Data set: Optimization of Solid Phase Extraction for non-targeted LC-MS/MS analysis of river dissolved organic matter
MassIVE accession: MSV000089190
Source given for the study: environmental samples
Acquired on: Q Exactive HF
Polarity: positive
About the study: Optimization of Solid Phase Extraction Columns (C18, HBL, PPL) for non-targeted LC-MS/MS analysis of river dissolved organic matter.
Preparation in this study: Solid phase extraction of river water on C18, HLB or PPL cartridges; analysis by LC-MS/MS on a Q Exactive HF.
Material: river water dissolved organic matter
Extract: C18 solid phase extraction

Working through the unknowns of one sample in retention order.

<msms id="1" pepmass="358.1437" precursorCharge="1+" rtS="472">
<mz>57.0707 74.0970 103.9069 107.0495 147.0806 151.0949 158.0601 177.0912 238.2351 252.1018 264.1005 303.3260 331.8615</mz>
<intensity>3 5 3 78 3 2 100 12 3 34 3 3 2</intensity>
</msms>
C23H20NO3+; most likely C23H19NO3 as [M+H]+. No structure assigned. Estimated probability 0.84.
Fragment ions: 107.0495 = C7H7O+; 158.0601 = C10H8NO+; 177.0912 = C11H13O2+; 252.1018 = C16H14NO2+

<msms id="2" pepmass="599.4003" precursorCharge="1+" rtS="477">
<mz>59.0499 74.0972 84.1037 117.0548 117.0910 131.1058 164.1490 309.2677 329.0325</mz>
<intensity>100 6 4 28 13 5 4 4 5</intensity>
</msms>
Ion formula probably C29H59O12+. This ion alone may not settle the call. Estimated probability 0.80.
Fragment ions: 59.0499 = C3H7O+; 117.0548 = C5H9O3+; 117.0910 = C6H13O2+; 131.1058 = C7H15O2+

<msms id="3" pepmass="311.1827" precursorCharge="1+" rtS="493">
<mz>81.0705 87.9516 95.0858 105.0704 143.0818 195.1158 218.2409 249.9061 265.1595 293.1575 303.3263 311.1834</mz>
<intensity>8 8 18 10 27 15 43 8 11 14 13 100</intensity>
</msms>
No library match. No formula scored well. By mass alone: 105.0704 C8H9+, 95.0858 C7H11+.

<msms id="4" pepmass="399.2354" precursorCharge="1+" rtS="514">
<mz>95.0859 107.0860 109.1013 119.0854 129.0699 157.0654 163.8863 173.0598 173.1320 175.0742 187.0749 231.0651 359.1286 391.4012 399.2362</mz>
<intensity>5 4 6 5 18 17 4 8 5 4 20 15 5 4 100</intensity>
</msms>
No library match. No formula scored well. By mass alone: 129.0699 C10H9+, 119.0854 C9H11+, 109.1013 C8H13+, 107.0860 C8H11+, 95.0859 C7H11+.

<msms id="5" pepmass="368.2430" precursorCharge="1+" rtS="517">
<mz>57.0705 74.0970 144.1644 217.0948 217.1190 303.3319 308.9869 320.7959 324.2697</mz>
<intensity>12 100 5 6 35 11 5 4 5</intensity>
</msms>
Ion formula probably C20H34NO5+. Estimated probability 0.85.
Fragment ions: 57.0705 = C4H9+; 74.0970 = C4H12N+

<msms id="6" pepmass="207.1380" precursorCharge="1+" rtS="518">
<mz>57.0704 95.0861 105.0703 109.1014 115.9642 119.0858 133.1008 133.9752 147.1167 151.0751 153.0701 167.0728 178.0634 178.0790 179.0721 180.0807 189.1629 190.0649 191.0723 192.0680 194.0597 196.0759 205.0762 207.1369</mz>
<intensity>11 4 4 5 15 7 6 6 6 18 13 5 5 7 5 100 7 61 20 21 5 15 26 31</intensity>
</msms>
Ion formula probably C13H19O2+. This spectrum alone may not be enough to confirm it.

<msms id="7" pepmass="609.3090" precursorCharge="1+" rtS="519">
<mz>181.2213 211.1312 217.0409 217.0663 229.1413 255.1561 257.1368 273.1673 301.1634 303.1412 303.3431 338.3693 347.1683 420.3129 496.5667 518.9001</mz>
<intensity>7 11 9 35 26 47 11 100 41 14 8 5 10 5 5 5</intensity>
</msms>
C26H50NaO14+; most likely C26H50O14 as [M+Na]+. No structure assigned. This ion alone may not settle the call. Estimated probability 0.80.
Fragment ions: 211.1312 = C10H20NaO3+; 229.1413 = C10H22NaO4+; 255.1561 = C12H24NaO4+; 257.1368 = C11H22NaO5+; 273.1673 = C12H26NaO5+; 301.1634 = C13H26NaO6+; 303.1412 = C12H24NaO7+; 347.1683 = C14H28NaO8+

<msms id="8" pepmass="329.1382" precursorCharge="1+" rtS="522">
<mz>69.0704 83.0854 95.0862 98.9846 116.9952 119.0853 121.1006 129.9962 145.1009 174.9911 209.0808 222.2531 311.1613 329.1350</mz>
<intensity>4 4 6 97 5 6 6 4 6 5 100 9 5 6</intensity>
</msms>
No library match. No formula scored well. By mass alone: 145.1009 C11H13+, 119.0853 C9H11+.

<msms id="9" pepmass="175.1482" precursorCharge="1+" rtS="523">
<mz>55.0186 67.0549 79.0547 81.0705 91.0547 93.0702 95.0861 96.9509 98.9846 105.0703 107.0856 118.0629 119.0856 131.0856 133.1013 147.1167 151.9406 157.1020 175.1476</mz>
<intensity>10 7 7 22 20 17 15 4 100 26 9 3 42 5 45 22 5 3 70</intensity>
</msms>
Composition C13H19+; not identified further. Estimated probability 0.98.
Structure candidates for C13H20O [M+H-H2O]+, most likely first: Ionone, CC(=O)C=CC1C(C)=CCCC1(C)C: 0.10; 2,4,7-Tridecatrienal, CCCCCC=CCC=CC=CC=O: 0.06; CCC=CC=CC=CC=CC(O)CC (in silico): 0.04; 6-prop-1-en-2-yl-2,3,4,4a,5,6,7,8-octahydronaphthalen-2-ol, C=C(C)C1CCC2=CC(O)CCC2C1: 0.04; C=CC=CCC(O)C=CC=CCCC (in silico): 0.03; something else: 0.73
Fragment ions: 67.0549 = C5H7+; 79.0547 = C6H7+; 81.0705 = C6H9+; 91.0547 = C7H7+; 93.0702 = C7H9+; 95.0861 = C7H11+; 105.0703 = C8H9+; 107.0856 = C8H11+; 119.0856 = C9H11+; 131.0856 = C10H11+; 133.1013 = C10H13+; 147.1167 = C11H15+; 175.1476 = precursor

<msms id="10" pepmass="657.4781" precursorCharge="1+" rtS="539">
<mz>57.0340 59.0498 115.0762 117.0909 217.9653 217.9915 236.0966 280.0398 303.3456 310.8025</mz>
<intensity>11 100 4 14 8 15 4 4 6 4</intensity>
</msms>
[M+H]+ of C33H68O12, probably PPG (11), CC(O)COC(C)COC(C)COC(C)COC(C)COC(C)COC(C)COC(C)COC(C)COC(C)COC(C)CO. Class: Organooxygen compounds. Estimated probability 0.89.
Structure candidates for C33H68O12 [M+H]+, most likely first: PPG (11), CC(O)COC(C)COC(C)COC(C)COC(C)COC(C)COC(C)COC(C)COC(C)COC(C)COC(C)CO: 0.89; something else: 0.11
Fragment ions: 57.0340 = C3H5O+; 59.0498 = C3H7O+; 115.0762 = C6H11O2+; 117.0909 = C6H13O2+

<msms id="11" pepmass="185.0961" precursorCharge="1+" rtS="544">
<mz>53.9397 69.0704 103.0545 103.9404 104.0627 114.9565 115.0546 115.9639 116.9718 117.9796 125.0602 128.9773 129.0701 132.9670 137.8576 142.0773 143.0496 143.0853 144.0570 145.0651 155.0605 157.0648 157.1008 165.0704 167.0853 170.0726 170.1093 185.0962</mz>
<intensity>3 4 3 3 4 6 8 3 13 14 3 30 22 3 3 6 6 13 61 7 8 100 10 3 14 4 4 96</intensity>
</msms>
C13H13O+; most likely C13H12O as [M+H]+. No structure assigned. Estimated probability 0.72.
Structure candidates for C13H12O [M+H]+, most likely first: 1-prop-2-enoxynaphthalene, C=CCOc1cccc2ccccc12: 0.06; 2-prop-2-enoxynaphthalene, C=CCOc1ccc2ccccc2c1: 0.05; something else: 0.89
Fragment ions: 69.0704 = C5H9+; 115.0546 = C9H7+; 129.0701 = C10H9+; 143.0496 = C10H7O+; 143.0853 = C11H11+; 144.0570 = C10H8O+•; 145.0651 = C10H9O+; 157.0648 = C11H9O+; 157.1008 = C12H13+; 167.0853 = C13H11+; 185.0962 = precursor

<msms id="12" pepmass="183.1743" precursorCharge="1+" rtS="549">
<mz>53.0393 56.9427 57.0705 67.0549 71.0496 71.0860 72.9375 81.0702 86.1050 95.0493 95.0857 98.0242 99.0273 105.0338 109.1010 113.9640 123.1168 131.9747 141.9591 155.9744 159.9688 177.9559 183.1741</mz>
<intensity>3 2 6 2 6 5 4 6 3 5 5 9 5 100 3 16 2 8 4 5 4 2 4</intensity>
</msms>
C12H23O+; most likely C12H22O as [M+H]+. No structure assigned. Much of the strong signal is not assigned to this ion.

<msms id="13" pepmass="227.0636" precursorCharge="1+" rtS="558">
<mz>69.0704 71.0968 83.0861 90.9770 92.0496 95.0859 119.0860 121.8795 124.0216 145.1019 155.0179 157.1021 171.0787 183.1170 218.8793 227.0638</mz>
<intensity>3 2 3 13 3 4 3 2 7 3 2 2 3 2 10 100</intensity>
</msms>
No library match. No formula scored well.

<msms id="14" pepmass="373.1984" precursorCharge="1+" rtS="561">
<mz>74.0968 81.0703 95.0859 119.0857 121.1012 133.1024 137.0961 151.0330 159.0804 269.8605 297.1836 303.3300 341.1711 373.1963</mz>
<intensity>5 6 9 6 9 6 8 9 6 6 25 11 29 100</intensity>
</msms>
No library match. No formula scored well. By mass alone: 137.0961 C9H13O+, 121.1012 C9H13+, 119.0857 C9H11+, 95.0859 C7H11+, 81.0703 C6H9+, 74.0968 C4H12N+.

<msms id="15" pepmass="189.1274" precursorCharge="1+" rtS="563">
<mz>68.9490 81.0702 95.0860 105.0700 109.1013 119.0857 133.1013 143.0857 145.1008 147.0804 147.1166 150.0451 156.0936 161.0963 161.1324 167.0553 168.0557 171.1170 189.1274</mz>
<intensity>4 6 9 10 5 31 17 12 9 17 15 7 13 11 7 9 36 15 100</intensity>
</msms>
Composition C13H17O+; not identified further. Estimated probability 1.00.
Fragment ions: 81.0702 = C6H9+; 95.0860 = C7H11+; 105.0700 = C8H9+; 109.1013 = C8H13+; 119.0857 = C9H11+; 133.1013 = C10H13+; 143.0857 = C11H11+; 145.1008 = C11H13+; 147.0804 = C10H11O+; 147.1166 = C11H15+; 156.0936 = C12H12+•; 161.0963 = C11H13O+; 161.1324 = C12H17+; 171.1170 = C13H15+; 189.1274 = precursor
